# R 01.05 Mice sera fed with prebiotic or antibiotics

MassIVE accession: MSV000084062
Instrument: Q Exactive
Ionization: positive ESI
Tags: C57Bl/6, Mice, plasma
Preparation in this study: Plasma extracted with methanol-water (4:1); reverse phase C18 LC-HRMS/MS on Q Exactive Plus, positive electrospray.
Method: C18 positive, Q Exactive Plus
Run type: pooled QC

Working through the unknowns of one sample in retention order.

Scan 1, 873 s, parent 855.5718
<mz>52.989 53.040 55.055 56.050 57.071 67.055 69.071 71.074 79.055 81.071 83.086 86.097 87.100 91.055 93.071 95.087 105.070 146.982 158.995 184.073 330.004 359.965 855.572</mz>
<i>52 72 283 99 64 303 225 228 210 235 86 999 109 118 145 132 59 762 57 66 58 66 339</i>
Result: Low-mass fragments fit 105.070 C8H9+, 95.087 C7H11+, 93.071 C7H9+, 91.055 C7H7+, 86.097 C5H12N+, 83.086 C6H11+, 81.071 C6H9+, 79.055 C6H7+, 69.071 C5H9+, 67.055 C5H7+, 57.071 C4H9+, 56.050 C3H6N+, 53.040 C4H5+. No formula scored well. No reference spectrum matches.

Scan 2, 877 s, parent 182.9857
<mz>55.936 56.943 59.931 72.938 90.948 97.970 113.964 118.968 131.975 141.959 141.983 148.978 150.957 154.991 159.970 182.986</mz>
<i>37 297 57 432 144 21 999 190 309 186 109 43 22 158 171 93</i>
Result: Likely inorganic or metal-containing ion.

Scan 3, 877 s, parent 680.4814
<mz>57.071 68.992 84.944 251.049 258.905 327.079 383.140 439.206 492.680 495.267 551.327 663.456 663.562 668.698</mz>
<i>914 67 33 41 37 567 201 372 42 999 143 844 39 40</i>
<label>"C4H9+ (piece *C(C)(C)C)" "" "" "C12H12O4P+" "" "C18H16O4P+" "" "C26H32O4P+" "" "C30H40O4P+" "" "C42H64O4P+ (loss of NH3)" "" ""</label>
Result: [M+NH4]+ of C42H63O4P, probably Tris(2,4-di-tert-butylphenyl)phosphate, CC(C)(C)c1ccc(OP(=O)(Oc2ccc(C(C)(C)C)cc2C(C)(C)C)Oc2ccc(C(C)(C)C)cc2C(C)(C)C)c(C(C)(C)C)c1. Class: Organic phosphoric acids and derivatives.
Structure candidates for C42H63O4P [M+NH4]+, most likely first: Tris(2,4-di-tert-butylphenyl)phosphate, CC(C)(C)c1ccc(OP(=O)(Oc2ccc(C(C)(C)C)cc2C(C)(C)C)Oc2ccc(C(C)(C)C)cc2C(C)(C)C)c(C(C)(C)C)c1, p=0.73; something else, p=0.27

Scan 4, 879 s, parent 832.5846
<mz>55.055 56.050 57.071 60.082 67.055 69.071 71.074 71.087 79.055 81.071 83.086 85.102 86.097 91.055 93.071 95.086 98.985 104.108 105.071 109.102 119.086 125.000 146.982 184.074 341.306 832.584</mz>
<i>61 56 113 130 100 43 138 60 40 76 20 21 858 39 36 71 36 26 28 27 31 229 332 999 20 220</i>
<label>"C4H7+" "C3H6N+" "C4H9+" "C3H10N+" "C5H7+" "C5H9+" "" "C5H11+" "C6H7+" "C6H9+" "" "" "C5H12N+" "" "" "C7H11+" "" "" "" "" "" "" "C2H5NaO4P+" "" "" "C46H84NNaO8P+ (precursor)"</label>
Result: Tentative composition C46H84NNaO8P+. Class: Glycerophospholipids.

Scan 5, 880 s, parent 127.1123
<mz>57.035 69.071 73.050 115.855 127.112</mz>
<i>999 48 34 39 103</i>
<label>"C3H5O+ (loss of C5H10)" "C5H9+ (loss of C3H6O)" "" "" "C8H15O+ (precursor)"</label>
Result: Tentative composition C8H15O+. A better scan would help confirm this.

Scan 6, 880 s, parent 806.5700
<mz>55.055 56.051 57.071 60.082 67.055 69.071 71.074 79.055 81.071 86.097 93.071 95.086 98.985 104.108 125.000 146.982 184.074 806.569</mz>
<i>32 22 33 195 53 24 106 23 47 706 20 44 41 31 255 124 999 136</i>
<label>"" "" "" "C3H10N+" "C5H7+" "" "" "" "C6H9+" "C5H12N+" "" "C7H11+" "H4O4P+" "" "C2H6O4P+" "" "C5H15NO4P+" "C46H81NO8P+ (precursor)"</label>
Result: Likely the lipid PC 38:6 (C46H80NO8P, [M+H]+).

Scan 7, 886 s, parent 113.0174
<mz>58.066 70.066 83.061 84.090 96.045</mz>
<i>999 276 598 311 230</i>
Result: No formula scored well. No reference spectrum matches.

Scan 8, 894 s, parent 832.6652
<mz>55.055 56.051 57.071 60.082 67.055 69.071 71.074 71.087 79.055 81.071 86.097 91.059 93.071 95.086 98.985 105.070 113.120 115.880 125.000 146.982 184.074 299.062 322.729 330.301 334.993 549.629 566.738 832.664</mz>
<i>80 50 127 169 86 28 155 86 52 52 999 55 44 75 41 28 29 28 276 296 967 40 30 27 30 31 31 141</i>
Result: Low-mass fragments fit 95.086 C7H11+, 86.097 C5H12N+, 81.071 C6H9+, 79.055 C6H7+, 71.087 C5H11+, 67.055 C5H7+, 57.071 C4H9+. No formula scored well. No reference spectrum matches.

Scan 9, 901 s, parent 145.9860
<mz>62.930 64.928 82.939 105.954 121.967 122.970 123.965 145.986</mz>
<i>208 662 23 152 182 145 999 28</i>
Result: Likely inorganic or metal-containing ion.

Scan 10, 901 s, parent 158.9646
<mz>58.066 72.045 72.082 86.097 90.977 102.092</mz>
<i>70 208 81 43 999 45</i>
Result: No formula scored well. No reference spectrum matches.

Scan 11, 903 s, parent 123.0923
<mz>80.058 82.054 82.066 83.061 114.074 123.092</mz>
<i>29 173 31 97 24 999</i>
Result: Low-mass fragments fit 83.061 C4H7N2+, 82.066 C5H8N+. No formula scored well. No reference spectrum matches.

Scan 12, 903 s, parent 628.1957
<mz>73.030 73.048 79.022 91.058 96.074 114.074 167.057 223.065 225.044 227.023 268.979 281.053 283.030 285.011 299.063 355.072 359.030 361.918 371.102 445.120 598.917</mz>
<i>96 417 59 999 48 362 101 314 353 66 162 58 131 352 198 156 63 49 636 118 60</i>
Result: Likely siloxane background ion.

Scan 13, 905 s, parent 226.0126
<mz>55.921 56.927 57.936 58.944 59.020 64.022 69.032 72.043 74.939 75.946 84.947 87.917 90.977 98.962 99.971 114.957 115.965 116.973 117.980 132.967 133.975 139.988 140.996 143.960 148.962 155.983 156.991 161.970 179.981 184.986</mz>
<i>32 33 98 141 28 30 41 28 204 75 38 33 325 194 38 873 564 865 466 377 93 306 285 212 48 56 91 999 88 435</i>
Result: Likely inorganic or metal-containing ion.

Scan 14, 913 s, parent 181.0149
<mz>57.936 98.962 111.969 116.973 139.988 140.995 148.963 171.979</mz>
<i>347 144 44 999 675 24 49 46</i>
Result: Likely inorganic or metal-containing ion.

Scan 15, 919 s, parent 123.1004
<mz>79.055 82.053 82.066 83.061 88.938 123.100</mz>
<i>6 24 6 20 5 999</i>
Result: No formula scored well. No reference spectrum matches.

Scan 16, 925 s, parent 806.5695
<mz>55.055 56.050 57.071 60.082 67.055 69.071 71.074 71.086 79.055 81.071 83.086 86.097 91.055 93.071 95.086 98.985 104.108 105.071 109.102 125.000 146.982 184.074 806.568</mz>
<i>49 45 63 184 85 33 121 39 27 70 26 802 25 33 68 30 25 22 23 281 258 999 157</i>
<label>"C4H7+" "C3H6N+" "C4H9+" "C3H10N+" "C5H7+" "" "" "" "" "C6H9+" "" "C5H12N+" "" "" "C7H11+" "" "" "" "" "C2H6O4P+" "" "C5H15NO4P+" "C46H81NO8P+ (precursor)"</label>
Result: Likely the lipid PC 38:6 (C46H80NO8P, [M+H]+).
